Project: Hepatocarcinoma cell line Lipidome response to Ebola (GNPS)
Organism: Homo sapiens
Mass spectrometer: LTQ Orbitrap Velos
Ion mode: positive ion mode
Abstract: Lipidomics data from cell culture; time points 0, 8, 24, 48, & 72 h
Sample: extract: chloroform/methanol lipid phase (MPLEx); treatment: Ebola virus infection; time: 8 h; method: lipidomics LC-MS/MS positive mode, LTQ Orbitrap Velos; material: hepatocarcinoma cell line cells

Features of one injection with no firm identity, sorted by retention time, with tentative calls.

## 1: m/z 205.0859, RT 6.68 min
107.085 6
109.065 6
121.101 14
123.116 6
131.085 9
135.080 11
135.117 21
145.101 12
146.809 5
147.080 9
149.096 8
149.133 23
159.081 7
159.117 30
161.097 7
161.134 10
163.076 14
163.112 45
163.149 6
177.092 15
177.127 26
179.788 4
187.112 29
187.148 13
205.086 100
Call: Ion formula probably C12H13O3+. This scan alone may not settle the call.

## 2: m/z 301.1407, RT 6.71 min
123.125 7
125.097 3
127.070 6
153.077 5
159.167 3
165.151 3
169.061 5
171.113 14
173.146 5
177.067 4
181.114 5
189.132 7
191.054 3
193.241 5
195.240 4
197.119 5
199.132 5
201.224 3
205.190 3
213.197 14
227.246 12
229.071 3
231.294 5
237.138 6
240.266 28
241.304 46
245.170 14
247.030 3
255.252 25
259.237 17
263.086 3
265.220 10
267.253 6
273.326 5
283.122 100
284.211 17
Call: Ion formula probably C16H22NaO4+. This scan alone may not settle the call. Much of the strong signal is not assigned to this ion.

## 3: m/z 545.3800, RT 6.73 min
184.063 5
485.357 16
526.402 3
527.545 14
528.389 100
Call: Ion formula probably C28H53N2O8+. This scan alone may not settle the call. Much of the strong signal is not assigned to this ion.

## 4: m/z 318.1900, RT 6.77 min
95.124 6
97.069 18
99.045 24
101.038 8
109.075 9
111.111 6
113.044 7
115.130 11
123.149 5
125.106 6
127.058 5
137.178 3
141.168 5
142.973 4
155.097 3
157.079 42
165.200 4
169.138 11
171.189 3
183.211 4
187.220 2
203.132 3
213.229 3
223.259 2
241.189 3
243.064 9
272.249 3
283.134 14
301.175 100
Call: Ion formula C15H28NO6+; adduct and structure open. This scan alone may not settle the call. Much of the strong signal is not assigned to this ion.

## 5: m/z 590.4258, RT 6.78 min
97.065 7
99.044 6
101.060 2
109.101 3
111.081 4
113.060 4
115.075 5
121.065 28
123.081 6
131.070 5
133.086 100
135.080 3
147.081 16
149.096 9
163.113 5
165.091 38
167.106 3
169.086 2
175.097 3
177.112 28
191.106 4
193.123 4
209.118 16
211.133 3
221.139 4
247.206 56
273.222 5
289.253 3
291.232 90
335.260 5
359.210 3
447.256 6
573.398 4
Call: Peaks explained: 291.232 C19H31O2+, 247.206 C17H27O+, 209.118 C12H17O3+, 165.091 C10H13O2+, 147.081 C10H11O+, 121.065 C8H9O+. Tentatively CCCCCCCCCc1ccc(OCCOCCOCCOCCOCCOCCOCCOCCO)cc1 or a related isomer (C31H56O9, [M+NH4]+). Confidence 0.52.
Structure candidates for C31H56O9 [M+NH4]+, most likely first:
  CCCCCCCCCc1ccc(OCCOCCOCCOCCOCCOCCOCCOCCO)cc1, p=0.32
  CCCCCCC(C)(C)c1ccc(OCCOCCOCCOCCOCCOCCOCCOCCO)cc1, p=0.06
  CCC(C)CCC(CC)c1ccc(OCCOCCOCCOCCOCCOCCOCCOCCO)cc1, p=0.04
  CCCCC(CCCC)c1ccc(OCCOCCOCCOCCOCCOCCOCCOCCO)cc1, p=0.04
  CCCCCC(C)(CC)c1ccc(OCCOCCOCCOCCOCCOCCOCCOCCO)cc1, p=0.03
  not listed, p=0.51

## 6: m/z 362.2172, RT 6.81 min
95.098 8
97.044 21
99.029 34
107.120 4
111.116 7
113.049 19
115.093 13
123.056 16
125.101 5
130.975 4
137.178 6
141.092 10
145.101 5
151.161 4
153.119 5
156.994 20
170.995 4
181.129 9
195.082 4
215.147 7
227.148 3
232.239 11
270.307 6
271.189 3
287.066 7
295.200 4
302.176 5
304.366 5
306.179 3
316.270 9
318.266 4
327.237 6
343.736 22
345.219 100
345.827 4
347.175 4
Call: Ion formula C17H32NO7+; adduct and structure open. This scan alone may not settle the call. Much of the strong signal is not assigned to this ion.

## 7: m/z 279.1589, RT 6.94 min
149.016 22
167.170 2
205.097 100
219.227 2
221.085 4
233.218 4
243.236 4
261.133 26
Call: Ion formula C16H23O4+; adduct and structure open. This scan alone may not settle the call. Much of the strong signal is not assigned to this ion.

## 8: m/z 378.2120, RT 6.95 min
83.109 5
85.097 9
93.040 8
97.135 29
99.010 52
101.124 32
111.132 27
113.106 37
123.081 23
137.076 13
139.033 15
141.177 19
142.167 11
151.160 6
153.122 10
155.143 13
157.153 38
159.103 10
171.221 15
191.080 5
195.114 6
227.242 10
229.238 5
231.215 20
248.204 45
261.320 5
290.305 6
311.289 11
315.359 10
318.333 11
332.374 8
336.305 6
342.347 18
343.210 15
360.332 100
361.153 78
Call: Ion formula probably C17H32NO8+. This scan alone may not settle the call. Much of the strong signal is not assigned to this ion.

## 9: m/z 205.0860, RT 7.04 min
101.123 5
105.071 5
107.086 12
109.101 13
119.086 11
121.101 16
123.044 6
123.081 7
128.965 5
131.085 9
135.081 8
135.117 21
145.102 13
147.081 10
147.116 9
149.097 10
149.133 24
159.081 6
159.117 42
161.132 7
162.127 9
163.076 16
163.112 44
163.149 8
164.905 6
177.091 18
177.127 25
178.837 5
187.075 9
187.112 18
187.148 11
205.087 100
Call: Ion formula probably C12H13O3+. This scan alone may not settle the call.

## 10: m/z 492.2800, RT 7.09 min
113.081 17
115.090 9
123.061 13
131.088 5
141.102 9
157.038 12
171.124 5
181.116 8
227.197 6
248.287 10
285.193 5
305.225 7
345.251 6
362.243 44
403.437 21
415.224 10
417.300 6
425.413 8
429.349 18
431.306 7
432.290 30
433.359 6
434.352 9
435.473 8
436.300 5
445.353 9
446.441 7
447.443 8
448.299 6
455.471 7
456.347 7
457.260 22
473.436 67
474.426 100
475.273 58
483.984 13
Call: Ion formula C23H42NO10+; adduct and structure open. This scan alone may not settle the call. Much of the strong signal is not assigned to this ion.

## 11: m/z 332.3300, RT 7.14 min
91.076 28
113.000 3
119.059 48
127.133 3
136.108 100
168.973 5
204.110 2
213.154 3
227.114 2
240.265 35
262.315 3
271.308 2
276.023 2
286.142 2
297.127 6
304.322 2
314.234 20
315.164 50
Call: Ion formula probably C23H42N+. This scan alone may not settle the call. Much of the strong signal is not assigned to this ion.

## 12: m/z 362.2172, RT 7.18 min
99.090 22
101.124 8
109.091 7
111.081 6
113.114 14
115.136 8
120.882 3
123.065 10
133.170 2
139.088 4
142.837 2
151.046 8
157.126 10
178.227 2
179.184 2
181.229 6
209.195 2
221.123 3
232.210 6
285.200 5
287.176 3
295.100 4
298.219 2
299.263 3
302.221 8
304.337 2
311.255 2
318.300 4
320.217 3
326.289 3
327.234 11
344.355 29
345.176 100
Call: Ion formula C17H32NO7+; adduct and structure open. This scan alone may not settle the call.

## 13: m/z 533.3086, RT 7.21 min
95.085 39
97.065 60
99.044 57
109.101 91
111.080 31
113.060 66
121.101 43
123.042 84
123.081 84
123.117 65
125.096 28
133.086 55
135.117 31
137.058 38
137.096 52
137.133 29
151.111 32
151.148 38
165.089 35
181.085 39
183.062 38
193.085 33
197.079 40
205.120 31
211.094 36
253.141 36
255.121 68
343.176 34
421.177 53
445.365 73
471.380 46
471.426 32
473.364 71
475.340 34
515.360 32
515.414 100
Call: Ion formula probably C28H46NaO8+. This scan alone may not settle the call. Confidence 0.76.

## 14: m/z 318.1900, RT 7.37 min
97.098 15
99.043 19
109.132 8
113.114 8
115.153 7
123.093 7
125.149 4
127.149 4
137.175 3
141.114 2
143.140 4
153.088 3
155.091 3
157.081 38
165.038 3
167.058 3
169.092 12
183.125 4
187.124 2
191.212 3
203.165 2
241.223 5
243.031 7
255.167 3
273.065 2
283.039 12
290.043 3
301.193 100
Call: Ion formula C15H28NO6+; adduct and structure open. This scan alone may not settle the call. Much of the strong signal is not assigned to this ion.

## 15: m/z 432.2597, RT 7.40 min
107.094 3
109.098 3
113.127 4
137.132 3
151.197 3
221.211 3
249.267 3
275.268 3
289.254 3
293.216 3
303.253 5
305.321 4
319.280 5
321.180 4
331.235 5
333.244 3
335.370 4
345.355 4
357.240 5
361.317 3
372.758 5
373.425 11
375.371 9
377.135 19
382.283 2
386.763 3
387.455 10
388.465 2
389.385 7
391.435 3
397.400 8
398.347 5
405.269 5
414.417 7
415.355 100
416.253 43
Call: Ion formula probably C21H38NO8+. This scan alone may not settle the call. Much of the strong signal is not assigned to this ion.

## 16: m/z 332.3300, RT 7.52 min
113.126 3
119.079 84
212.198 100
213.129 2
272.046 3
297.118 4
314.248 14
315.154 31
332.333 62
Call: Ion formula C23H42N+; adduct and structure open. This scan alone may not settle the call. Much of the strong signal is not assigned to this ion.
